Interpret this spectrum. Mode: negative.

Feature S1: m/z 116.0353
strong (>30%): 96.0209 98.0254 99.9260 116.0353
Likely formula C4H7NO3 ([M-H]-, ion C4H6NO3-). Elutes at 2.1 min. Collision energy 40.

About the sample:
MS platform: Thermo Orbitrap Exploris 120
Preparation in this study: Colon (25 mg) homogenised in cold 80% methanol, dried, reconstituted; HILIC ( Premier ZHILIC) on Orbitrap Exploris 120, negative ESI, m/z 70-1050, pooled QC runs.
Run type: pooled QC
Sample metadata: chromatography: HILIC; Premier ZHILIC column (2.1 × 100 mm, 1.7 μm); material: Colon
Project: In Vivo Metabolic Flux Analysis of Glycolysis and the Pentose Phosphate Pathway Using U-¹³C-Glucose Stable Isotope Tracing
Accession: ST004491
